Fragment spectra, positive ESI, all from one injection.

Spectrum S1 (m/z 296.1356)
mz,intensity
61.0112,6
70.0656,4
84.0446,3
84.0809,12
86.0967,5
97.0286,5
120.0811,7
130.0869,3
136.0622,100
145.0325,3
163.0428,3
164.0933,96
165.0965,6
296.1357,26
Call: Tentatively N6,N6-Dimethyladenosine, CN(C)c1ncnc2c1ncn2C1OC(CO)C(O)C1O or a related isomer (C12H17N5O4, [M+H]+). Class: Purine nucleosides. RT = 60 s.
Ranked candidates for C12H17N5O4 [M+H]+: n6-ethyladenosine, CCNc1ncnc2c1ncn2C1OC(CO)C(O)C1O, p=30% | N6,N6-Dimethyladenosine, CN(C)c1ncnc2c1ncn2C1OC(CO)C(O)C1O, p=7% | other, p=63%
Peaks: 70.0656 C4H8N+ | 84.0809 C5H10N+ | 86.0967 C5H12N+ | 97.0286 C5H5O2+ | 120.0811 C8H10N+ | 136.0622 C5H6N5+ | 164.0933 C7H10N5+ | 296.1357 C12H18N5O4+ precursor

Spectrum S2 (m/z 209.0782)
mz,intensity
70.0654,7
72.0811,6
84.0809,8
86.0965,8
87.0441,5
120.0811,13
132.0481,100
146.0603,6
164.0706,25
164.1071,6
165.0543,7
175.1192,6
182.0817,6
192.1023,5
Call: Fragments with one fitting formula: 87.0441 C4H7O2+, 72.0811 C4H10N+, 70.0654 C4H8N+. Formula: undetermined. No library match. RT = 28 s

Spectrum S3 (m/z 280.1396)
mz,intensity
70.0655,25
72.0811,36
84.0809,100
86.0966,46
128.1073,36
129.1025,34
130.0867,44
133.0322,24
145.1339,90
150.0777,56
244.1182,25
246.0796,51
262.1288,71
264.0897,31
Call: Tentative composition C11H22NO7+. RT = 19 s.
Peaks: 70.0655 C4H8N+ | 72.0811 C4H10N+ | 84.0809 C5H10N+ | 86.0966 C5H12N+ | 128.1073 C7H14NO+ | 130.0867 C6H12NO2+ | 244.1182 C11H18NO5+ | 262.1288 C11H20NO6+

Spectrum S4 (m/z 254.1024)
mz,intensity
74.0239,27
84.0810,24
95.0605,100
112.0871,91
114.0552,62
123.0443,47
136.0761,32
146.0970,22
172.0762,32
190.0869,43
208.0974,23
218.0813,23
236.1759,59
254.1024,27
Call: Likely formula C12H15NO5 ([M+H]+, ion C12H16NO5+). This scan alone may not settle the call. RT = 68 s.
Peaks: 74.0239 C2H4NO2+ | 84.0810 C5H10N+ | 114.0552 C5H8NO2+ | 123.0443 C7H7O2+ | 136.0761 C8H10NO+ | 146.0970 C10H12N+ | 172.0762 C11H10NO+ | 190.0869 C11H12NO2+ | 208.0974 C11H14NO3+ | 218.0813 C12H12NO3+ | 254.1024 C12H16NO5+ precursor

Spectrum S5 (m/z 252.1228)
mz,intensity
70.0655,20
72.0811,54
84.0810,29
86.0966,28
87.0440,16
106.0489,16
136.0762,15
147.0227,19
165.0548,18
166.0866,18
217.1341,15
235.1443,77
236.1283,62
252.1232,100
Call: Tentative composition C13H18NO4+. This scan alone may not settle the call. RT = 38 s.
Peaks: 70.0655 C4H8N+ | 72.0811 C4H10N+ | 84.0810 C5H10N+ | 86.0966 C5H12N+ | 87.0440 C4H7O2+ | 136.0762 C8H10NO+ | 165.0548 C9H9O3+ | 166.0866 C9H12NO2+ | 252.1232 C13H18NO4+ precursor

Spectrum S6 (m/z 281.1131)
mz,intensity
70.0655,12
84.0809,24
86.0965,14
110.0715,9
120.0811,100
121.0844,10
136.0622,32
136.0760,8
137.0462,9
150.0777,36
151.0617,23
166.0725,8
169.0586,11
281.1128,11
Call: Tentatively H-phe-asp-oh, NC(Cc1ccccc1)C(=O)NC(CC(=O)O)C(=O)O or a related isomer (C13H16N2O5, [M+H]+). Class: Carboxylic acids and derivatives. RT = 30 s.
Ranked candidates for C13H16N2O5 [M+H]+: H-phe-asp-oh, NC(Cc1ccccc1)C(=O)NC(CC(=O)O)C(=O)O, p=69% | other, p=31%
Peaks: 70.0655 C4H8N+ | 84.0809 C5H10N+ | 86.0965 C5H12N+ | 120.0811 C8H10N+ | 136.0760 C8H10NO+ | 281.1128 C13H17N2O5+ precursor

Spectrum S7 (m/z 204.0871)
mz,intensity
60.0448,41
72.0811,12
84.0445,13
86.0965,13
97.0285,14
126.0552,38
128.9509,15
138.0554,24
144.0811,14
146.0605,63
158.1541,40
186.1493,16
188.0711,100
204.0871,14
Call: Tentative composition C8H14NO5+. RT = 80 s

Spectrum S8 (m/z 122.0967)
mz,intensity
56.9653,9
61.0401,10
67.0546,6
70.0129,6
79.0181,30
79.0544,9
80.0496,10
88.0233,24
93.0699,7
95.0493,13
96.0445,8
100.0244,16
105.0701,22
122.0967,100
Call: Composition C8H12N+; not identified further. This scan alone may not settle the call. RT = 64 s

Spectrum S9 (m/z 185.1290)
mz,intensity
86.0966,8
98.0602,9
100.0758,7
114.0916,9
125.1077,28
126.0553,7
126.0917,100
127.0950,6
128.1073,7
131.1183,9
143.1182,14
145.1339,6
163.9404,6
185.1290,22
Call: Likely formula C9H16N2O2 ([M+H]+, ion C9H17N2O2+). RT = 42 s.
Ranked candidates for C9H16N2O2 [M+H]+: N-[3-(2-oxopyrrolidin-1-yl)propyl]acetamide, CC(=O)NCCCN1CCCC1=O, p=44% | other, p=56%
Peaks: 86.0966 C5H12N+ | 98.0602 C5H8NO+ | 100.0758 C5H10NO+ | 114.0916 C6H12NO+ | 125.1077 C7H13N2+ | 126.0553 C6H8NO2+ | 126.0917 C7H12NO+ | 128.1073 C7H14NO+ | 131.1183 C6H15N2O+ | 143.1182 C7H15N2O+ | 185.1290 C9H17N2O2+ precursor

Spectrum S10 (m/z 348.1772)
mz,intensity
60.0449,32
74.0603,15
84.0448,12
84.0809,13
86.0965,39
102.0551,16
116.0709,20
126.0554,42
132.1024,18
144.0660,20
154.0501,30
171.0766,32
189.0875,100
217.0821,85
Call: Tentatively Ser-Glu-Ile, CCC(C)C(NC(=O)C(CCC(=O)O)NC(=O)C(N)CO)C(=O)O or a related isomer (C14H25N3O7, [M+H]+). RT = 53 s.
Ranked candidates for C14H25N3O7 [M+H]+: Ser-Glu-Leu, CC(C)CC(NC(=O)C(CCC(=O)O)NC(=O)C(N)CO)C(=O)O, p=24% | Ser-Glu-Ile, CCC(C)C(NC(=O)C(CCC(=O)O)NC(=O)C(N)CO)C(=O)O, p=7% | other, p=69%
Peaks: 60.0449 C2H6NO+ | 74.0603 C3H8NO+ | 84.0448 C4H6NO+ | 84.0809 C5H10N+ | 86.0965 C5H12N+ | 102.0551 C4H8NO2+ | 116.0709 C5H10NO2+ | 126.0554 C6H8NO2+ | 132.1024 C6H14NO2+ | 144.0660 C6H10NO3+ | 154.0501 C7H8NO3+ | 171.0766 C7H11N2O3+ | 189.0875 C7H13N2O4+ | 217.0821 C8H13N2O5+

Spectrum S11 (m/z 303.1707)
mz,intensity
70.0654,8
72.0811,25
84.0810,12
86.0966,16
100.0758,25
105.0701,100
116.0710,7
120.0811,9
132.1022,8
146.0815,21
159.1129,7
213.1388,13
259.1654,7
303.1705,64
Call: Tentative composition C17H23N2O3+. RT = 68 s.
Peaks: 70.0654 C4H8N+ | 72.0811 C4H10N+ | 84.0810 C5H10N+ | 86.0966 C5H12N+ | 100.0758 C5H10NO+ | 105.0701 C8H9+ | 116.0710 C5H10NO2+ | 120.0811 C8H10N+ | 132.1022 C6H14NO2+ | 146.0815 C6H12NO3+ | 159.1129 C7H15N2O2+ | 213.1388 C14H17N2+ | 303.1705 C17H23N2O3+ precursor

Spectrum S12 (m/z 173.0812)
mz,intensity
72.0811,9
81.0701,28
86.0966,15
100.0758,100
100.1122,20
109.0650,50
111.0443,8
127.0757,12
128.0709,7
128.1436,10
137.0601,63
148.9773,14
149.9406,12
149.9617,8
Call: Losses from the precursor: 2 H2O to 137.0601, CH2O2 to 127.0757, CH2O2 + H2O to 109.0650. Fragments with one fitting formula: 128.0709 C6H10NO2+, 127.0757 C7H11O2+, 111.0443 C6H7O2+, 109.0650 C7H9O+, 100.0758 C5H10NO+, 81.0701 C6H9+. Formula: undetermined. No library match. RT = 62 s

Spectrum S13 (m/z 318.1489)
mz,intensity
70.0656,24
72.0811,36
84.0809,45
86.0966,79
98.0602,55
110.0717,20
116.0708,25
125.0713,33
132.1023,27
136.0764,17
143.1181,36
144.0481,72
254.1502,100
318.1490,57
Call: Formula candidates: C13H24N3O4S+ (96% of fragment height). Top candidate: [M+H]+ of C13H23N3O4S. Under C13H24N3O4S+: fragments: 254.1502 C12H20N3O3+, 144.0481 C6H10NOS+, 143.1181 C7H15N2O+, 136.0764 C8H10NO+, 132.1023 C6H14NO2+, 125.0713 C6H9N2O+, 116.0708 C5H10NO2+, 110.0717 C5H8N3+, 98.0602 C5H8NO+, 86.0966 C5H12N+, 84.0809 C5H10N+, 72.0811 C4H10N+, 70.0656 C4H8N+. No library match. RT = 61 s

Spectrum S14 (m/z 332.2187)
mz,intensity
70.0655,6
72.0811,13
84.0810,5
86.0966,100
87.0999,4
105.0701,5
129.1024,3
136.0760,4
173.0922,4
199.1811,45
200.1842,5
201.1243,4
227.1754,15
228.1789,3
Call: Tentatively Leu-Ile-Ser, CCC(C)C(NC(=O)C(N)CC(C)C)C(=O)NC(CO)C(=O)O or a related isomer (C15H29N3O5, [M+H]+). RT = 75 s.
Peaks: 70.0655 C4H8N+ | 72.0811 C4H10N+ | 84.0810 C5H10N+ | 86.0966 C5H12N+ | 105.0701 C8H9+ | 199.1811 C11H23N2O+ | 201.1243 C9H17N2O3+ | 227.1754 C12H23N2O2+

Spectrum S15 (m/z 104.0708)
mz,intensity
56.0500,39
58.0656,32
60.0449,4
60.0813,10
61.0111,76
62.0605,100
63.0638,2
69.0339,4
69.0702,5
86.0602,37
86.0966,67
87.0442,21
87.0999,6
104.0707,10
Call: [M+H]+ of C4H9NO2, probably N-(2-Hydroxyethyl)acetamide, CC(=O)NCCO. RT = 18 s.
Ranked candidates for C4H9NO2 [M+H]+: N-(2-Hydroxyethyl)acetamide, CC(=O)NCCO, p=72% | 2-aminoethyl Acetate, CC(=O)OCCN, p=4% | other, p=24%
Peaks: 56.0500 C3H6N+ | 58.0656 C3H8N+ | 60.0449 C2H6NO+ | 60.0813 C3H10N+ | 62.0605 C2H8NO+ | 86.0602 C4H8NO+ | 87.0442 C4H7O2+ | 104.0707 C4H10NO2+ precursor

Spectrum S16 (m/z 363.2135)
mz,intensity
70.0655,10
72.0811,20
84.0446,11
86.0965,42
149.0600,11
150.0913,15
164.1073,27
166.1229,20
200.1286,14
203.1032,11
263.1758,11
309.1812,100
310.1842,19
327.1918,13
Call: Likely formula C16H30N2O7 ([M+H]+, ion C16H31N2O7+). This scan alone may not settle the call. RT = 61 s.
Peaks: 70.0655 C4H8N+ | 72.0811 C4H10N+ | 84.0446 C4H6NO+ | 86.0965 C5H12N+ | 149.0600 C9H9O2+ | 150.0913 C9H12NO+ | 164.1073 C10H14NO+ | 166.1229 C10H16NO+ | 200.1286 C10H18NO3+ | 203.1032 C8H15N2O4+ | 263.1758 C15H23N2O2+ | 309.1812 C16H25N2O4+ | 327.1918 C16H27N2O5+

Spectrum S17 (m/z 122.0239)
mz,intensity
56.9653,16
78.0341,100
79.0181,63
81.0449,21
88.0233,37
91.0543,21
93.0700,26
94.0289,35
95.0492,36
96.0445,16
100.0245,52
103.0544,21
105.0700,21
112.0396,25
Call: Tentative composition C6H4NO2+. RT = 26 s

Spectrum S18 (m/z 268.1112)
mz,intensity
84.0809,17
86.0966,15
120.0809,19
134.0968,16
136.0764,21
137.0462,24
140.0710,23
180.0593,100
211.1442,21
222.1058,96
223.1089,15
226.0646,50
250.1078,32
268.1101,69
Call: Losses from the precursor: C3H6 to 226.0646, CH2O2 to 222.1058. Fragments with one fitting formula: 140.0710 C7H10NO2+, 136.0764 C8H10NO+, 134.0968 C9H12N+, 120.0809 C8H10N+, 86.0966 C5H12N+, 84.0809 C5H10N+. Often a marker: 136.0764 (tyrosine immonium), 120.0809 (phenylalanine immonium), 84.0809 (lysine or pipecolate immonium); isomers are possible. Formula candidates: C12H18N3O2S+ (67% of fragment height). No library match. RT = 50 s

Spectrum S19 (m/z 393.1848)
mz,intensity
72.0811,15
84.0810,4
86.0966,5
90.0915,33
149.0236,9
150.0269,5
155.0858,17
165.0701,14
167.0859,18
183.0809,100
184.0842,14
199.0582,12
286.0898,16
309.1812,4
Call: Fragments with one fitting formula: 155.0858 C12H11+, 90.0915 C4H12NO+, 72.0811 C4H10N+. Formula candidates: C20H29N2O4S+ (88% of fragment height). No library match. RT = 69 s

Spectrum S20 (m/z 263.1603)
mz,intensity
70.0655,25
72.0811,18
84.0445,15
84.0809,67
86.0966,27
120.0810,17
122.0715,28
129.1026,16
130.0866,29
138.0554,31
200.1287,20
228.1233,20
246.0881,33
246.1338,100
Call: Tentative composition C11H23N2O5+. RT = 19 s.
Peaks: 70.0655 C4H8N+ | 72.0811 C4H10N+ | 84.0445 C4H6NO+ | 84.0809 C5H10N+ | 86.0966 C5H12N+ | 120.0810 C8H10N+ | 129.1026 C6H13N2O+ | 130.0866 C6H12NO2+ | 138.0554 C7H8NO2+ | 200.1287 C10H18NO3+ | 228.1233 C11H18NO4+ | 246.1338 C11H20NO5+

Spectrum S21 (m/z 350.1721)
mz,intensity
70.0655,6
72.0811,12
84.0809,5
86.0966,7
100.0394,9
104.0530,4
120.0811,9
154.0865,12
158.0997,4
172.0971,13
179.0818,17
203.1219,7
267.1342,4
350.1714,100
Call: Likely formula C17H23N3O5 ([M+H]+, ion C17H24N3O5+). This scan alone may not settle the call. RT = 36 s.
Peaks: 70.0655 C4H8N+ | 72.0811 C4H10N+ | 84.0809 C5H10N+ | 86.0966 C5H12N+ | 100.0394 C4H6NO2+ | 120.0811 C8H10N+ | 154.0865 C8H12NO2+ | 172.0971 C8H14NO3+ | 179.0818 C9H11N2O2+ | 267.1342 C13H19N2O4+ | 350.1714 C17H24N3O5+ precursor

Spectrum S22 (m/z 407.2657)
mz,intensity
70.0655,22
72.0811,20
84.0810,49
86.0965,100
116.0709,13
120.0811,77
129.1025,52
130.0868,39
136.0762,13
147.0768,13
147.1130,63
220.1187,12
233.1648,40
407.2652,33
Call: Tentatively FIK, CCC(C)C(NC(=O)C(N)Cc1ccccc1)C(=O)NC(CCCCN)C(=O)O or a related isomer (C21H34N4O4, [M+H]+). Class: Polypeptides. RT = 38 s.
Ranked candidates for C21H34N4O4 [M+H]+: phenylalanylleucyllysine, CC(C)CC(NC(=O)C(N)Cc1ccccc1)C(=O)NC(CCCCN)C(=O)O, p=19% | FIK, CCC(C)C(NC(=O)C(N)Cc1ccccc1)C(=O)NC(CCCCN)C(=O)O, p=13% | leucylphenylalanyllysine, CC(C)CC(N)C(=O)NC(Cc1ccccc1)C(=O)NC(CCCCN)C(=O)O, p=3% | other, p=65%
Peaks: 70.0655 C4H8N+ | 72.0811 C4H10N+ | 84.0810 C5H10N+ | 86.0965 C5H12N+ | 116.0709 C5H10NO2+ | 120.0811 C8H10N+ | 129.1025 C6H13N2O+ | 130.0868 C6H12NO2+ | 136.0762 C8H10NO+ | 147.0768 C5H11N2O3+ | 147.1130 C6H15N2O2+ | 233.1648 C14H21N2O+ | 407.2652 C21H35N4O4+ precursor

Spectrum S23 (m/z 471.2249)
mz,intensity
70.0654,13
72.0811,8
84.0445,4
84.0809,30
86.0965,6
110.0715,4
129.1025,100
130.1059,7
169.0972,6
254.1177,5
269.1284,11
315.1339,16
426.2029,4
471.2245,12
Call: Likely formula C24H30N4O6 ([M+H]+, ion C24H31N4O6+). RT = 45 s.
Peaks: 70.0654 C4H8N+ | 72.0811 C4H10N+ | 84.0445 C4H6NO+ | 84.0809 C5H10N+ | 86.0965 C5H12N+ | 129.1025 C6H13N2O+ | 169.0972 C8H13N2O2+ | 254.1177 C16H16NO2+ | 269.1284 C16H17N2O2+ | 315.1339 C17H19N2O4+ | 426.2029 C23H28N3O5+ | 471.2245 C24H31N4O6+ precursor

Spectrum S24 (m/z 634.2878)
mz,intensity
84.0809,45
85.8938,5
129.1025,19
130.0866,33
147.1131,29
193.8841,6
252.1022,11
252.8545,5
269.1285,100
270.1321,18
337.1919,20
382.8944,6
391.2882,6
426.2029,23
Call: Fragments with one fitting formula: 147.1131 C6H15N2O2+, 130.0866 C6H12NO2+, 129.1025 C6H13N2O+, 84.0809 C5H10N+. Often a marker: 84.0809 (lysine or pipecolate immonium); isomers are possible. Formula: undetermined. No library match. RT = 40 s

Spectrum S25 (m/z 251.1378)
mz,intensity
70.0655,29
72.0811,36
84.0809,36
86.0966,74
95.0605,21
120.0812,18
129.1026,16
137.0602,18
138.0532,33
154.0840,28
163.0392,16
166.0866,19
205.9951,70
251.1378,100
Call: Tentative composition C11H20N2NaO3+. This scan alone may not settle the call. RT = 56 s.
Peaks: 70.0655 C4H8N+ | 72.0811 C4H10N+ | 84.0809 C5H10N+ | 86.0966 C5H12N+ | 95.0605 C5H7N2+ | 120.0812 C8H10N+ | 129.1026 C6H13N2O+ | 137.0602 C8H9O2+ | 138.0532 C5H9NNaO2+ | 154.0840 C6H13NNaO2+ | 166.0866 C9H12NO2+ | 251.1378 C11H20N2NaO3+ precursor

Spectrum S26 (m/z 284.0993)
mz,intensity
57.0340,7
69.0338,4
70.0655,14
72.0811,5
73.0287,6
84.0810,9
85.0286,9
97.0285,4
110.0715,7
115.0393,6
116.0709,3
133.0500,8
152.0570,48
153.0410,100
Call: Likely formula C10H13N5O5 ([M+H]+, ion C10H14N5O5+). This scan alone may not settle the call. RT = 24 s.
Ranked candidates for C10H13N5O5 [M+H]+: Guanosine, Nc1nc2c(ncn2C2OC(CO)C(O)C2O)c(=O)[nH]1, p=8% | O=c1[nH]c(NC2OCC(O)C(O)C2O)nc2nc[nH]c12, p=3% | other, p=89%
Peaks: 57.0340 C3H5O+ | 70.0655 C4H8N+ | 72.0811 C4H10N+ | 73.0287 C3H5O2+ | 84.0810 C5H10N+ | 85.0286 C4H5O2+ | 110.0715 C5H8N3+ | 115.0393 C5H7O3+ | 133.0500 C5H9O4+ | 152.0570 C5H6N5O+ | 153.0410 C5H5N4O2+

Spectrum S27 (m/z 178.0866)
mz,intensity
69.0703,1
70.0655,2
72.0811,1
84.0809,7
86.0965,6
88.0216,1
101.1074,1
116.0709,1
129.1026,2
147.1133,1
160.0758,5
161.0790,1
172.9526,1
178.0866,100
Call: Composition C10H12NO2+; not identified further. RT = 27 s

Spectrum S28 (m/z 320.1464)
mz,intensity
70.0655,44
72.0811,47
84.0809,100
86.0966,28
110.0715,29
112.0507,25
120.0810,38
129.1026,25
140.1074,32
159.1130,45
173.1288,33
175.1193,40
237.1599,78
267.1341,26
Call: Fragments with one fitting formula: 173.1288 C8H17N2O2+, 159.1130 C7H15N2O2+, 140.1074 C8H14NO+, 129.1026 C6H13N2O+, 120.0810 C8H10N+, 112.0507 C4H6N3O+, 110.0715 C5H8N3+, 86.0966 C5H12N+, 84.0809 C5H10N+, 72.0811 C4H10N+, 70.0655 C4H8N+. Often a marker: 120.0810 (phenylalanine immonium), 110.0715 (histidine immonium), 86.0966 (leucine or isoleucine immonium); isomers are possible. Formula: undetermined. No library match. RT = 19 s

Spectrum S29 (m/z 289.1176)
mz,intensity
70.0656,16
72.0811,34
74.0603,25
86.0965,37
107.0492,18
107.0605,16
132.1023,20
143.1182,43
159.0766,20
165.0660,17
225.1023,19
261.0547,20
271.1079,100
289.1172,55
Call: Losses from the precursor: H2O to 271.1079, CH2O2 + H2O to 225.1023. Formula candidates: C15H17N2O4+ (87% of fragment height). Top candidate: [M+H]+ of C15H16N2O4. Under C15H17N2O4+: assigned ions: 271.1079 C15H15N2O3+, 225.1023 C14H13N2O+, 165.0660 C8H9N2O2+, 159.0766 C6H11N2O3+, 107.0605 C6H7N2+, 107.0492 C7H7O+, 86.0965 C5H12N+, 74.0603 C3H8NO+, 72.0811 C4H10N+, 70.0656 C4H8N+. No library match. RT = 58 s

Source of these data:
Organism: Homo sapiens
Instrument: Q Exactive
Study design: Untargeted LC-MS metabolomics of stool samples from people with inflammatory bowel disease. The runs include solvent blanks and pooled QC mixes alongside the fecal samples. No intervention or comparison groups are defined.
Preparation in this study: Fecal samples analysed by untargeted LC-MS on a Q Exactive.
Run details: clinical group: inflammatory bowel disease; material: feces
Data set: IBD Stool Samples Metabolomics
